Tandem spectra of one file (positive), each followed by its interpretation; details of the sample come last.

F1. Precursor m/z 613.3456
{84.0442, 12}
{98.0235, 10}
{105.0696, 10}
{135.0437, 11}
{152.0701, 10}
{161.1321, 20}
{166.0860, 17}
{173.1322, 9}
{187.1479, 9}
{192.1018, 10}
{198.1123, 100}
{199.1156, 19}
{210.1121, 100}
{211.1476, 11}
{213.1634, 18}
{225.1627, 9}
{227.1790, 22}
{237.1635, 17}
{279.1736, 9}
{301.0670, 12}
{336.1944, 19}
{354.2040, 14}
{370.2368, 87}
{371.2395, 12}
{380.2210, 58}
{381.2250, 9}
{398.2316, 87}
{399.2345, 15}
Small ions: 173.1322 C13H17+, 161.1321 C12H17+, 152.0701 C8H10NO2+, 105.0696 C8H9+, 98.0235 C4H4NO2+, 84.0442 C4H6NO+. Formula: undetermined. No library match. Eluted at 5.9 min.

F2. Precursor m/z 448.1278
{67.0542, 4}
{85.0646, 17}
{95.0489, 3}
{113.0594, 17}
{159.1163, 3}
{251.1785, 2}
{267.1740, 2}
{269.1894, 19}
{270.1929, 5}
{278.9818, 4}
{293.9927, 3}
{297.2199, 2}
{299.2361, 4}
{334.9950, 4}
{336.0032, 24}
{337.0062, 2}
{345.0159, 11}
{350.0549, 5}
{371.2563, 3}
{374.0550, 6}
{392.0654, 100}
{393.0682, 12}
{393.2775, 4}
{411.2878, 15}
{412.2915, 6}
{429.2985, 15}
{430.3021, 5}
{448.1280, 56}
Likely metal adduct ion. (p = 0.50). Eluted at 5.9 min.

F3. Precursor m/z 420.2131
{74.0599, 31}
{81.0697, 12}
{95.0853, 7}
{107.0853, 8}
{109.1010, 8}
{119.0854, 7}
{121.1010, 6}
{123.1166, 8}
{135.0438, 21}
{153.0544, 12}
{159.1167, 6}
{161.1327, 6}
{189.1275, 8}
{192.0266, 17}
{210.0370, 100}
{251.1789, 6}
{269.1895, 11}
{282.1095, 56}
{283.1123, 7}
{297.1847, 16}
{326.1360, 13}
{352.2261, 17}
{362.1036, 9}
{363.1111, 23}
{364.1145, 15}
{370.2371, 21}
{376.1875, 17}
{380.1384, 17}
Small ions: 161.1327 C12H17+, 159.1167 C12H15+, 153.0544 C8H9O3+, 123.1166 C9H15+, 121.1010 C9H13+, 119.0854 C9H11+, 109.1010 C8H13+, 107.0853 C8H11+, 95.0853 C7H11+, 81.0697 C6H9+, 74.0599 C3H8NO+. Formula: undetermined. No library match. Eluted at 5.9 min.

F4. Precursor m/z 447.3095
{67.0542, 7} [C5H7+]
{85.0646, 29} [C5H9O+]
{95.0489, 6} [C6H7O+]
{95.0853, 4}
{113.0594, 31} [C6H9O2+]
{123.0801, 4}
{159.1165, 7} [C12H15+]
{203.1788, 5} [C15H23+]
{267.1738, 5}
{269.1894, 37} [C19H25O+]
{270.1929, 4}
{278.9817, 4}
{283.2047, 5} [C20H27O+]
{297.2202, 8} [C21H29O+]
{299.2360, 8} [C21H31O+]
{336.0032, 22}
{345.0154, 10}
{350.0546, 4}
{371.2563, 6} [C24H35O3+ (C3H8O2 lost)]
{374.0551, 6}
{392.0654, 100}
{393.2776, 15} [C27H37O2+ (3 H2O lost)]
{410.2755, 5}
{411.2881, 58} [C27H39O3+ (2 H2O lost)]
{412.2912, 11}
{429.2986, 35} [C27H41O4+ (H2O lost)]
{430.3012, 6}
{447.3092, 41} [precursor]
The ion is C27H43O5+. (p = 1.00). Eluted at 6.0 min.

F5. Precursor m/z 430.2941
{85.0646, 13} [C5H9O+]
{95.0854, 11} [C7H11+]
{100.0391, 16} [C4H6NO2+]
{105.0697, 14} [C8H9+]
{144.0653, 37} [C6H10NO3+]
{159.1165, 11} [C12H15+]
{161.1321, 33} [C12H17+]
{163.1477, 12} [C12H19+]
{164.0703, 16} [C9H10NO2+]
{170.1171, 29} [C9H16NO2+]
{179.1062, 11} [C11H15O2+]
{182.1173, 26} [C10H16NO2+]
{213.1634, 14} [C16H21+]
{214.1070, 100} [C10H16NO4+]
{215.1789, 11} [C16H23+]
{226.1070, 12} [C11H16NO4+]
{231.1739, 16} [C16H23O+]
{251.1789, 20} [C19H23+]
{269.1895, 37} [C19H25O+]
{270.1930, 12}
{271.2052, 27} [C19H27O+]
{340.2258, 11} [C22H30NO2+ (C4H10O2 lost)]
{358.2366, 11} [C22H32NO3+ (C4H8O lost)]
{394.2739, 20} [C26H36NO2+ (2 H2O lost)]
{411.2881, 56}
{412.2854, 98} [C26H38NO3+ (H2O lost)]
{413.2976, 23}
{414.2264, 18}
[M+H]+ of C26H39NO4; best candidate, uncertain: CCC(C)c1c(O)c(C(=O)C2C3C(C)CC(C)CC3C=CC2C2(C)OC2C)c(O)n1C. (p = 0.53). Eluted at 6.0 min.
Possible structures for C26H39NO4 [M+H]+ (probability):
  0.53 CCC(C)c1c(O)c(C(=O)C2C3C(C)CC(C)CC3C=CC2C2(C)OC2C)c(O)n1C
  0.06 C=C(C(C)O)C1C=CC2CC(C)CC(C)C2C1C(O)=C1C(=O)C(C(C)CC)N(C)C1=O
  0.05 CC1=CC2CC(C)CC(C)C2C(C(=O)C2=C(O)C(C(C)C)N(C)C2=O)C1C1(C)OC1C
  0.03 CC(C)CC1C(=O)C(=C(O)C2C3C(C)CC(C)CC3C=CC2C2(C)OC2C)C(=O)N1C
  0.33 not listed

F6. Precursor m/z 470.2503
{69.0700, 2} [C5H9+]
{81.0697, 2} [C6H9+]
{83.0854, 1} [C6H11+]
{85.0646, 2} [C5H9O+]
{95.0854, 2} [C7H11+]
{97.0646, 1} [C6H9O+]
{105.0698, 2} [C8H9+]
{107.0855, 3} [C8H11+]
{109.1010, 2} [C8H13+]
{113.0595, 2} [C6H9O2+]
{119.0855, 1} [C9H11+]
{121.1009, 2} [C9H13+]
{145.1008, 2} [C11H13+]
{161.1322, 1} [C12H17+]
{173.0955, 2} [C12H13O+]
{173.1320, 1} [C13H17+]
{210.0370, 20} [C7H9NNaO5+]
{269.1876, 3} [C17H26NaO+]
{301.2133, 5} [C18H30NaO2+]
{376.1869, 2}
{394.1963, 3}
{411.2899, 1}
{420.2137, 9}
{426.2241, 9} [C23H33NNaO5+ (C2H4O lost)]
{429.2977, 2}
{438.2241, 17} [C24H33NNaO5+ (CH4O lost)]
{439.2281, 3}
{470.2494, 100} [precursor]
Tentative composition C25H37NNaO6+. Another ion of the same compound would help confirm this. (p = 0.90). Eluted at 6.0 min.

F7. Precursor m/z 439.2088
{69.0699, 28} [C5H9+]
{81.0698, 3} [C6H9+]
{93.0697, 4} [C7H9+]
{95.0854, 3} [C7H11+]
{99.0803, 3} [C6H11O+]
{107.0490, 12} [C7H7O+]
{107.0854, 3} [C8H11+]
{109.1010, 2} [C8H13+]
{121.0646, 6} [C8H9O+]
{121.1010, 5} [C9H13+]
{135.1165, 3} [C10H15+]
{145.0646, 3} [C10H9O+]
{145.1011, 3} [C11H13+]
{163.1114, 10} [C11H15O+]
{173.0594, 7} [C11H9O2+]
{174.0672, 10} [C11H10O2+•]
{187.0751, 2} [C12H11O2+]
{189.0906, 3} [C12H13O2+]
{203.1064, 3} [C13H15O2+]
{210.0370, 2}
{210.1125, 3}
{323.1998, 3} [C22H27O2+]
{351.1942, 4} [C23H27O3+ (C3H4O3 lost)]
{367.2262, 9} [C24H31O3+ (C2O3 lost)]
{370.2366, 3}
{395.1792, 3}
{421.2723, 5}
{439.2109, 100} [precursor]
Ion C26H31O6+, likely [M+H]+ of C26H30O6; structure open. (p = 0.89). Eluted at 6.0 min.
Possible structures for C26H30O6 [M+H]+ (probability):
  0.10 CCC(C)C=CC=CC=CC(=O)C=C(O)C1=C2CC3=C(COC(C)C3)C(=O)C2(C)OC1=O (in silico)
  0.90 not listed

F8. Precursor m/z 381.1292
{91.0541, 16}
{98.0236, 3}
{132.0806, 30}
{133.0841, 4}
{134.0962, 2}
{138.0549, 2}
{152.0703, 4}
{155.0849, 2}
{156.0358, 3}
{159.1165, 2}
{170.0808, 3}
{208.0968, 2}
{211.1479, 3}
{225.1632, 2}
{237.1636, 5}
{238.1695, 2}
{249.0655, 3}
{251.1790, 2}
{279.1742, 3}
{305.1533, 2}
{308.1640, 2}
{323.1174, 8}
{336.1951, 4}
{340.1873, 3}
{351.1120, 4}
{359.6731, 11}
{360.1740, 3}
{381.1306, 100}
Tentative composition C20H22NaO6+. This scan alone may not settle the call. Eluted at 6.0 min.

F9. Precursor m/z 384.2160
{67.0542, 13} [C5H7+]
{69.0698, 11} [C5H9+]
{81.0697, 19} [C6H9+]
{84.0443, 24} [C4H6NO+]
{93.0697, 11} [C7H9+]
{95.0854, 19} [C7H11+]
{102.0548, 27} [C4H8NO2+]
{105.0697, 11} [C8H9+]
{109.1010, 15} [C8H13+]
{119.0854, 12} [C9H11+]
{121.1010, 11} [C9H13+]
{135.1166, 13} [C10H15+]
{145.1009, 15} [C11H13+]
{147.1165, 14} [C11H15+]
{152.0340, 37} [C7H6NO3+]
{159.1166, 29} [C12H15+]
{170.0444, 41} [C7H8NO4+]
{173.1322, 10} [C13H17+]
{187.1478, 14} [C14H19+]
{188.0551, 100}
{199.1479, 10} [C15H19+]
{213.1635, 14} [C16H21+]
{215.1791, 33} [C16H23+]
{243.1716, 41}
{244.1750, 12}
{366.2054, 12} [C23H28NO3+ (H2O lost)]
{367.2603, 17}
{384.2173, 45} [precursor]
Tentative composition C23H30NO4+. Another ion of the same compound would help confirm this. (p = 0.60). Eluted at 6.0 min.

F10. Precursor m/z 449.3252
{67.0542, 13} [C5H7+]
{85.0647, 58} [C5H9O+]
{95.0490, 7} [C6H7O+]
{95.0854, 8} [C7H11+]
{107.0854, 6} [C8H11+]
{113.0595, 62} [C6H9O2+]
{121.1010, 11} [C9H13+]
{125.0959, 6} [C8H13O+]
{143.1064, 14} [C8H15O2+]
{145.1009, 6} [C11H13+]
{159.1166, 7} [C12H15+]
{161.1321, 6} [C12H17+]
{171.1165, 6} [C13H15+]
{251.1791, 10}
{253.1946, 100}
{254.1982, 12}
{269.1896, 11}
{271.2052, 35} [C19H27O+]
{283.2415, 27} [C21H31+]
{285.2208, 7} [C20H29O+]
{373.2728, 8} [C24H37O3+ (C3H8O2 lost)]
{377.2829, 13} [C27H37O+ (H8O4 lost)]
{393.0683, 10}
{395.2935, 28} [C27H39O2+ (3 H2O lost)]
{413.3041, 33} [C27H41O3+ (2 H2O lost)]
{431.3145, 57} [C27H43O4+ (H2O lost)]
{432.3180, 10}
{449.3252, 81} [precursor]
Tentative composition C27H45O5+. (p = 0.59). Eluted at 6.1 min.

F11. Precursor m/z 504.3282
{69.0699, 2}
{81.0698, 3}
{86.0963, 2}
{95.0855, 3}
{105.0696, 2}
{109.1010, 2}
{121.1012, 2}
{161.1323, 2}
{189.1270, 2}
{190.0623, 7}
{192.0604, 5}
{200.0939, 5}
{206.0785, 100} [C9H13NNaO3+]
{207.0820, 5}
{314.1752, 2}
{321.2393, 61} [C18H34NaO3+]
{322.2424, 5}
{323.1602, 5}
{359.0999, 7}
{360.1028, 5}
{361.0969, 7}
{407.0837, 3}
{463.1449, 3}
{504.3289, 33} [precursor]
Tentative composition C27H47NNaO6+. Another ion of the same compound would help confirm this. (p = 0.63). Eluted at 6.1 min.

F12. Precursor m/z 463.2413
{81.0698, 16} [C6H9+]
{84.0442, 16} [C4H6NO+]
{95.0853, 14} [C7H11+]
{102.0549, 20} [C4H8NO2+]
{105.0697, 16} [C8H9+]
{119.0854, 15} [C9H11+]
{152.0339, 44} [C7H6NO3+]
{159.1167, 17} [C12H15+]
{161.1322, 15} [C12H17+]
{170.0445, 29} [C7H8NO4+]
{173.1324, 42} [C13H17+]
{185.1317, 14} [C14H17+]
{188.0550, 100} [C7H10NO5+]
{199.1478, 37} [C15H19+]
{200.1558, 40} [C15H20+•]
{201.1633, 35} [C15H21+]
{210.1127, 15} [C11H16NO3+]
{227.1788, 17} [C17H23+]
{229.1946, 68} [C17H25+]
{330.1696, 15} [C19H24NO4+]
{370.2373, 29} [C23H32NO3+ (CH3NO4 lost)]
{380.2213, 37}
{398.2318, 51}
{399.2377, 27}
{406.0807, 15}
{407.0851, 17}
{422.2295, 23} [C23H34O7+•]
{445.2306, 15}
Tentative composition C24H35N2O7+. (p = 0.56). Eluted at 6.1 min.

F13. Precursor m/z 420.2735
{81.0698, 2}
{107.0489, 3}
{135.0802, 100} [C9H11O+]
{136.0836, 7}
{153.0545, 3}
{267.1376, 12}
{380.1389, 4}
Ion C24H38NO5+, likely [M+NH4]+ of C24H34O5; structure open. (p = 0.83). Eluted at 6.1 min.

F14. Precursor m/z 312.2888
{55.0545, 8} [C4H7+]
{56.0497, 9} [C3H6N+]
{57.0701, 9} [C4H9+]
{67.0543, 11} [C5H7+]
{68.0495, 7} [C4H6N+]
{69.0699, 20} [C5H9+]
{79.0541, 8} [C6H7+]
{81.0698, 19} [C6H9+]
{83.0854, 15} [C6H11+]
{86.0599, 80} [C4H8NO+]
{91.0540, 6} [C7H7+]
{93.0697, 8} [C7H9+]
{95.0854, 24} [C7H11+]
{97.1011, 11} [C7H13+]
{105.0697, 8} [C8H9+]
{107.0854, 6} [C8H11+]
{109.1010, 14} [C8H13+]
{111.1166, 5} [C8H15+]
{119.0854, 6} [C9H11+]
{121.1010, 6} [C9H13+]
{123.1165, 5} [C9H15+]
{133.1010, 9} [C10H13+]
{147.1166, 8} [C11H15+]
{259.2416, 6} [C19H31+ (2 H2O + NH3 lost)]
{264.2680, 11} [C18H34N+ (CH4O2 lost)]
{276.2679, 9} [C19H34N+ (2 H2O lost)]
{294.2786, 100} [C19H36NO+ (H2O lost)]
{295.2819, 15}
A weak lead: SPB 19:2;O2, C19H37NO2, [M+H]+. (p = 0.88). Eluted at 6.1 min.

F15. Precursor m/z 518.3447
{220.0940, 100} [C10H15NNaO3+]
{221.0974, 6}
{321.2392, 53} [C18H34NaO3+]
{322.2423, 5}
{518.3448, 29} [precursor]
Tentative composition C28H49NNaO6+. (p = 0.63). Eluted at 6.1 min.

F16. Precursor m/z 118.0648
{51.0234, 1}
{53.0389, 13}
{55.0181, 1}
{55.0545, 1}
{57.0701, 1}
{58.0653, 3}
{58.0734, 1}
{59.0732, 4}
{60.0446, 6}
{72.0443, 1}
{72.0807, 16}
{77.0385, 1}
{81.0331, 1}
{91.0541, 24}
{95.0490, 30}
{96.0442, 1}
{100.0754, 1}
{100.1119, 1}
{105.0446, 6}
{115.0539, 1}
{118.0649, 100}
Tentative composition C8H8N+. Eluted at 6.1 min.

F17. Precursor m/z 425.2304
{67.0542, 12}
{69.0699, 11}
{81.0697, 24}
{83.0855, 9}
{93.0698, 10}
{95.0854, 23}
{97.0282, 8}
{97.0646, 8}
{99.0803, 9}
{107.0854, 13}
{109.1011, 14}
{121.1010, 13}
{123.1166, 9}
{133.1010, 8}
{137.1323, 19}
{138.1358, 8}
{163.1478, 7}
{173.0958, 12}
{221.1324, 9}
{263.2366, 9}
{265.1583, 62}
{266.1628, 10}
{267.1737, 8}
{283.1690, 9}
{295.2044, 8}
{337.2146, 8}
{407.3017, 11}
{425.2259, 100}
Small ions: 163.1478 C12H19+, 137.1323 C10H17+, 133.1010 C10H13+, 123.1166 C9H15+, 121.1010 C9H13+, 109.1011 C8H13+, 107.0854 C8H11+, 99.0803 C6H11O+, 97.0646 C6H9O+, 97.0282 C5H5O2+, 95.0854 C7H11+, 93.0698 C7H9+, 83.0855 C6H11+, 81.0697 C6H9+, 69.0699 C5H9+, 67.0542 C5H7+. Tentative formulas, best first: C26H33O5+, score 0.16. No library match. Eluted at 6.1 min.

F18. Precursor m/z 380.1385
{79.0541, 2}
{81.0698, 5} [C6H9+]
{91.0541, 40} [C7H7+]
{92.0574, 2}
{95.0854, 2}
{105.0698, 2}
{107.0852, 2}
{126.0548, 2}
{132.0806, 82} [C9H10N+]
{133.0840, 4}
{138.0546, 2}
{152.0704, 2}
{159.1165, 2}
{170.0445, 7}
{211.1479, 2}
{225.1631, 2}
{229.1947, 2}
{237.1635, 4}
{279.1737, 2}
{323.1170, 17} [C22H15N2O+ (C2H3NO lost)]
{324.1205, 2}
{336.1952, 4}
{340.1883, 2}
{359.1718, 3}
{362.2084, 2}
{380.1386, 100} [precursor]
[M+H]+ of C24H17N3O2; best candidate, uncertain: Benzomalvin B, CN1C(=O)c2ccccc2-n2c(nc3ccccc3c2=O)C1=Cc1ccccc1. Likely class: Pyrimidodiazepines. (p = 0.69). Eluted at 6.1 min.
Possible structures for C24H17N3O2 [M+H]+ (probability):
  0.69 Benzomalvin B, CN1C(=O)c2ccccc2-n2c(nc3ccccc3c2=O)C1=Cc1ccccc1
  0.31 not listed

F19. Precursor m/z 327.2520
{60.0445, 7}
{62.0602, 7}
{67.0542, 12} [C5H7+]
{69.0698, 9} [C5H9+]
{71.0491, 7} [C4H7O+]
{74.0599, 100}
{79.0541, 7} [C6H7+]
{81.0698, 21} [C6H9+]
{83.0853, 9} [C6H11+]
{93.0697, 16} [C7H9+]
{95.0854, 21} [C7H11+]
{97.1010, 7} [C7H13+]
{105.0696, 8} [C8H9+]
{107.0853, 14} [C8H11+]
{109.1012, 10} [C8H13+]
{119.0852, 9} [C9H11+]
{121.1009, 16} [C9H13+]
{125.0958, 11} [C8H13O+]
{133.1011, 10} [C10H13+]
{135.1166, 14} [C10H15+]
{145.1008, 6} [C11H13+]
{147.1163, 7} [C11H15+]
{149.1321, 9} [C11H17+]
{166.0856, 9}
{173.1318, 8} [C13H17+]
{253.9977, 18}
{272.0087, 11}
{277.2156, 15} [C18H29O2+ (CH6O2 lost)]
Ion C19H35O4+, likely [M+H]+ of C19H34O4; structure open. (p = 0.79). Eluted at 6.1 min.

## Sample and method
Species: Alternaria
Mass spectrometer: Q Exactive
This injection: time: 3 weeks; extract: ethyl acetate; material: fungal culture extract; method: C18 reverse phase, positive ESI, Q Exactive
Project: Chemical and Genetic Fungal Diversity
